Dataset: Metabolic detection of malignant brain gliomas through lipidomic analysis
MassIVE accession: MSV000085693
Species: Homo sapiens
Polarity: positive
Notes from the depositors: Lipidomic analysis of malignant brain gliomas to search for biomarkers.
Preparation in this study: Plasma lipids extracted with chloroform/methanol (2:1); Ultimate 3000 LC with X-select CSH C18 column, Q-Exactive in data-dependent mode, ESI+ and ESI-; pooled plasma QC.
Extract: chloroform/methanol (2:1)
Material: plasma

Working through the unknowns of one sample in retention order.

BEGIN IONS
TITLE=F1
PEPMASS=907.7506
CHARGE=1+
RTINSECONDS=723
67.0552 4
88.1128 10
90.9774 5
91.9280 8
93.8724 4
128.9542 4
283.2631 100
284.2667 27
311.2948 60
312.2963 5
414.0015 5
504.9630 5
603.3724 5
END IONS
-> Tentative composition C60H100NaO4+.
Peaks:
- 67.0552: C5H7+
- 283.2631: C18H35O2+
- 311.2948: C20H39O2+

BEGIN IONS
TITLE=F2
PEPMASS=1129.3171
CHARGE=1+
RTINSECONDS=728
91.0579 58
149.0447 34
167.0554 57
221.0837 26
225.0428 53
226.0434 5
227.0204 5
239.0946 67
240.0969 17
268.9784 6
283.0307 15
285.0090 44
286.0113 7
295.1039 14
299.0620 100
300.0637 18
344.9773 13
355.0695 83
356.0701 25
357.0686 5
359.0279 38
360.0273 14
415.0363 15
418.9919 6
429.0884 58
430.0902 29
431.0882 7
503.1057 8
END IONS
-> Likely siloxane background ion.

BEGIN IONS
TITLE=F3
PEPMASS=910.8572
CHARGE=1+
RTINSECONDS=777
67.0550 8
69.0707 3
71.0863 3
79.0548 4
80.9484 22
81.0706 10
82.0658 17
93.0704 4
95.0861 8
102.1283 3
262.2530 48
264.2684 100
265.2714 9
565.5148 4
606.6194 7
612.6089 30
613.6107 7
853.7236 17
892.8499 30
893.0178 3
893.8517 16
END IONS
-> Tentative composition C60H112NO4+.
Peaks:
- 67.0550: C5H7+
- 81.0706: C6H9+
- 82.0658: C5H8N+
- 95.0861: C7H11+
- 262.2530: C18H32N+
- 264.2684: C18H34N+
- 606.6194: C40H80NO2+
- 612.6089: C42H78NO+
- 892.8499: C60H110NO3+

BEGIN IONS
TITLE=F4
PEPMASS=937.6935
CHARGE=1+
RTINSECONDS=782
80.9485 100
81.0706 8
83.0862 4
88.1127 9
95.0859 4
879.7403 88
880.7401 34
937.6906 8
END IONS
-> Small ions: 88.1127 C5H14N+, 81.0706 C6H9+.

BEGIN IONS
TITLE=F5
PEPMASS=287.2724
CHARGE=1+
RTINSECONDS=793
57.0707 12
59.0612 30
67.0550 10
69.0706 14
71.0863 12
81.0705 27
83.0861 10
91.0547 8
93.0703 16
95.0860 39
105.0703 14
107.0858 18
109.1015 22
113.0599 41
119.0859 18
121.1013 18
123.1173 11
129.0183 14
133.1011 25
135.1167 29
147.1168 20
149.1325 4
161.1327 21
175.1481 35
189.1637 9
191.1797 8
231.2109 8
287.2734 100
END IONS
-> Composition C21H35+; not identified further.
Peaks:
- 57.0707: C4H9+
- 67.0550: C5H7+
- 69.0706: C5H9+
- 71.0863: C5H11+
- 81.0705: C6H9+
- 83.0861: C6H11+
- 91.0547: C7H7+
- 93.0703: C7H9+
- 95.0860: C7H11+
- 105.0703: C8H9+
- 107.0858: C8H11+
- 109.1015: C8H13+
- 119.0859: C9H11+
- 121.1013: C9H13+
- 123.1173: C9H15+
- 133.1011: C10H13+
- 135.1167: C10H15+
- 147.1168: C11H15+
- 149.1325: C11H17+
- 161.1327: C12H17+
- 175.1481: C13H19+
- 189.1637: C14H21+
- 191.1797: C14H23+
- 231.2109: C17H27+
- 287.2734: C21H35+ (precursor)

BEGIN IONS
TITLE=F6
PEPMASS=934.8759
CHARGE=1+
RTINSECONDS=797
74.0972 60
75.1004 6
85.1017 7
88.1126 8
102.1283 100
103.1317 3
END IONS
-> Small ions: 102.1283 C6H16N+, 88.1126 C5H14N+, 85.1017 C6H13+, 74.0972 C4H12N+.

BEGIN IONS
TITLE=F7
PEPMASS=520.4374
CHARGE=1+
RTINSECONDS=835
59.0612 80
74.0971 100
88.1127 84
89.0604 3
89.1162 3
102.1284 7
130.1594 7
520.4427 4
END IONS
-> Small ions: 130.1594 C8H20N+, 102.1284 C6H16N+, 88.1127 C5H14N+, 74.0971 C4H12N+, 59.0612 C2H7N2+.

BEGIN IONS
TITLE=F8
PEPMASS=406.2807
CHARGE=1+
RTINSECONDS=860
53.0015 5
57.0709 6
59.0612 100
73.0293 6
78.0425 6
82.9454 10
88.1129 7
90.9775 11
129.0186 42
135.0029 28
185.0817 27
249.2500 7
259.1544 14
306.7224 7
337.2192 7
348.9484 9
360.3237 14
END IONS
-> Small ions: 88.1129 C5H14N+, 73.0293 C3H5O2+, 59.0612 C2H7N2+, 57.0709 C4H9+.

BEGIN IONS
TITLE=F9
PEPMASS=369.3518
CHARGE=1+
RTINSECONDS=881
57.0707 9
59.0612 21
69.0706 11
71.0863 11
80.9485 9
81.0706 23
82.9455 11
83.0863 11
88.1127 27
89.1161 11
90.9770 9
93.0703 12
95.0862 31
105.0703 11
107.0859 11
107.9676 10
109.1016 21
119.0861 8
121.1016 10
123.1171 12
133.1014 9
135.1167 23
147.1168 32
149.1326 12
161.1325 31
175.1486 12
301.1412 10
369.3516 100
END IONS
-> Tentative composition C27H45+. May be an in-source fragment.
Peaks:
- 57.0707: C4H9+
- 69.0706: C5H9+
- 71.0863: C5H11+
- 81.0706: C6H9+
- 83.0863: C6H11+
- 93.0703: C7H9+
- 95.0862: C7H11+
- 105.0703: C8H9+
- 107.0859: C8H11+
- 109.1016: C8H13+
- 119.0861: C9H11+
- 121.1016: C9H13+
- 123.1171: C9H15+
- 133.1014: C10H13+
- 135.1167: C10H15+
- 147.1168: C11H15+
- 149.1326: C11H17+
- 161.1325: C12H17+
- 175.1486: C13H19+
- 369.3516: C27H45+ (precursor)

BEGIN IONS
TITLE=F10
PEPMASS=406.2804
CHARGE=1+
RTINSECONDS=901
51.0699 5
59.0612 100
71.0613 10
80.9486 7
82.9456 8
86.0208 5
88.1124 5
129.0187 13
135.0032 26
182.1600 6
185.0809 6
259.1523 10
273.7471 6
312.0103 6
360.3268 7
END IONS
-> Small ions: 88.1124 C5H14N+, 71.0613 C3H7N2+, 59.0612 C2H7N2+.

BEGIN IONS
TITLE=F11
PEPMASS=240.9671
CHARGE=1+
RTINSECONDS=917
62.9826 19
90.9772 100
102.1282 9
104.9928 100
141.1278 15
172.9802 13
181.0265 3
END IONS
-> Probably not a sample metabolite as such: salt cluster ion, C4H5O6Na4+.

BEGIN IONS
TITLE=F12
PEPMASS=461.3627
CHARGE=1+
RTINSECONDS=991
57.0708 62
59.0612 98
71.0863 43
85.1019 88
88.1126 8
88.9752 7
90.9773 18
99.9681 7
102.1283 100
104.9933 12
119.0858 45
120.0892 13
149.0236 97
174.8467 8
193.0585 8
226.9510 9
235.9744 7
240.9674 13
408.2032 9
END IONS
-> Ion C29H49O4+, likely [M+H]+ of C29H48O4; structure open.
Peaks:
- 57.0708: C4H9+
- 71.0863: C5H11+
- 85.1019: C6H13+
- 119.0858: C9H11+
- 149.0236: C8H5O3+
